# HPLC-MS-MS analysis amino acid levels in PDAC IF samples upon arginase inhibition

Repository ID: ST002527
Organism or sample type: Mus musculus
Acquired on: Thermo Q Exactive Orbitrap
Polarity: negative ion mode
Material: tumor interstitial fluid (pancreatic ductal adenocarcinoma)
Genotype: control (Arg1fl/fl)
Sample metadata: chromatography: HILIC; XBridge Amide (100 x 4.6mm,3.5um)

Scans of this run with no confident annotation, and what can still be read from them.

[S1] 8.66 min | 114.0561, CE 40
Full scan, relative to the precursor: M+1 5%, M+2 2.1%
66.0348 (2) [C4H4N- loss of CH4O2]
71.0140 (13) [C3H3O2- loss of C2H5N]
80.0024 (1)
104.9609 (1)
114.0561 (100) [C5H8NO2- (precursor)]
-> Ion C5H8NO2-, likely [M-H]- of C5H9NO2; structure open. Confidence 0.85.

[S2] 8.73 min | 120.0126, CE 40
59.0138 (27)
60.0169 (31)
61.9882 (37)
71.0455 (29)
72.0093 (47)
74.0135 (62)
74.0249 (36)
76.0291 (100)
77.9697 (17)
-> Composition C3H6NO2S-; not identified further.

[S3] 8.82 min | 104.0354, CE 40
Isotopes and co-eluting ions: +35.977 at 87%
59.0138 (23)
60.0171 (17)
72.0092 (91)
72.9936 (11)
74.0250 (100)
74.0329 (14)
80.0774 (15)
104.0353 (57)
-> Candidate ion formulas, none certain: C3H6NO3-, score 0.79. If right, neutral C3H7NO3, [M-H]-. If C3H6NO3-: peaks explained: 74.0250 C2H4NO2-, 72.9936 C2HO3-, 72.0092 C2H2NO2-, 59.0138 C2H3O2-. Losses from the precursor: CH2O to 74.0250, CH5N to 72.9936, CH4O to 72.0092, CH3NO to 59.0138.

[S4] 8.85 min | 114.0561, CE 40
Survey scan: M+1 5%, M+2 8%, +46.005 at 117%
51.0653 (1)
66.0348 (1) [C4H4N- loss of CH4O2]
70.0298 (1) [C3H4NO- loss of C2H4O]
71.0140 (21) [C3H3O2- loss of C2H5N]
83.9884 (1)
114.0561 (100) [C5H8NO2- (precursor)]
-> Ion C5H8NO2-, likely [M-H]- of C5H9NO2; structure open. Confidence 0.89.

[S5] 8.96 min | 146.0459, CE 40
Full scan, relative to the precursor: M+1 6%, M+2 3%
102.0561 (100) [C4H8NO2- loss of CO2]
128.0355 (52) [C5H6NO3- loss of H2O]
128.0548 (8)
129.0392 (3)
146.0462 (31) [C5H8NO4- (precursor)]
-> [M-H]- of C5H9NO4, probably glutamic acid, NC(CCC(=O)O)C(=O)O. This scan alone may not settle the call. Confidence 0.80.
Structure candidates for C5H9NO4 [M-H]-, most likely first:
glutamic acid, NC(CCC(=O)O)C(=O)O 0.80
not listed 0.20

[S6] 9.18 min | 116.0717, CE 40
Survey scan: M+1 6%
55.0738 (2)
64.9810 (2)
73.0296 (6) [C3H5O2- loss of C2H5N]
74.0250 (3) [C2H4NO2- loss of C3H6]
100.0975 (2)
108.0075 (2)
116.0718 (100) [C5H10NO2- (precursor)]
-> Tentative composition C5H10NO2-. Confidence 0.83.

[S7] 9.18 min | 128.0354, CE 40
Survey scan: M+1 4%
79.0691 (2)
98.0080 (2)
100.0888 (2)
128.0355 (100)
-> Tentative composition C5H6NO3-. This scan alone may not settle the call.

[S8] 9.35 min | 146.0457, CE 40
59.0136 (9) [C2H3O2- acetate or sugar cross-ring ion]
89.0246 (8) [C3H5O3- loss of C2H3NO]
102.0350 (9)
102.0560 (100) [C4H8NO2- loss of CO2]
111.1193 (4)
128.0355 (49) [C5H6NO3- loss of H2O]
146.0458 (26) [C5H8NO4- (precursor)]
-> [M-H]- of C5H9NO4, probably glutamic acid, NC(CCC(=O)O)C(=O)O. Likely class: Carboxylic acids and derivatives. Confidence 0.86.
Structure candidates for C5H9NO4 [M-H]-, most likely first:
glutamic acid, NC(CCC(=O)O)C(=O)O 0.86
not listed 0.14

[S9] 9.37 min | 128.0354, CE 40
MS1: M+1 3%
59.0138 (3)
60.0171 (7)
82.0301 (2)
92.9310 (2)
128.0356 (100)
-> Tentative composition C5H6NO3-.

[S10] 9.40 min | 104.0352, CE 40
59.0138 (7) [C2H3O2- acetate or sugar cross-ring ion]
62.9819 (7)
72.0091 (87) [C2H2NO2- loss of CH4O]
74.0250 (100) [C2H4NO2- glycinate]
104.0355 (61) [C3H6NO3- (precursor)]
-> [M-H]- of C3H7NO3, probably SERINE, NC(CO)C(=O)O. Likely class: Carboxylic acids and derivatives. Confidence 0.89.
Structure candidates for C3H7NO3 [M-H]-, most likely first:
SERINE, NC(CO)C(=O)O 0.89
not listed 0.11

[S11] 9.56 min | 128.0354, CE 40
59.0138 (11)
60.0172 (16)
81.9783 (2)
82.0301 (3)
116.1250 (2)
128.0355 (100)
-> Tentative composition C5H6NO3-.

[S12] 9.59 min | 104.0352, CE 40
59.0136 (17) [C2H3O2- acetate or sugar cross-ring ion]
67.0175 (15)
72.0092 (100) [C2H2NO2- loss of CH4O]
74.0250 (82) [C2H4NO2- glycinate]
104.0353 (73) [C3H6NO3- (precursor)]
-> [M-H]- of C3H7NO3, probably SERINE, NC(CO)C(=O)O. Likely class: Carboxylic acids and derivatives. Confidence 0.88.
Structure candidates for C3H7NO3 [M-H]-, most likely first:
SERINE, NC(CO)C(=O)O 0.88
not listed 0.12

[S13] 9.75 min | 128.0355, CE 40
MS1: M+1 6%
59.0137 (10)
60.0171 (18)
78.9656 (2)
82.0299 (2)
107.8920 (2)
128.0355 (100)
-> Tentative composition C5H6NO3-.

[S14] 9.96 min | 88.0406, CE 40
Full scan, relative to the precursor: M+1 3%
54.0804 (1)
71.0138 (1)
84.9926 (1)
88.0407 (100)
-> Tentative composition C3H6NO2-.

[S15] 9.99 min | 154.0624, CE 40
59.0137 (100) [C2H3O2- loss of C4H5N3]
73.0296 (11) [C3H5O2- loss of C3H3N3]
78.9593 (4)
93.0457 (7) [C5H5N2- loss of CH3NO2]
137.0361 (7) [C6H5N2O2- loss of NH3]
154.0625 (11) [C6H8N3O2- (precursor)]
-> Tentative composition C6H8N3O2-. Confidence 0.76.
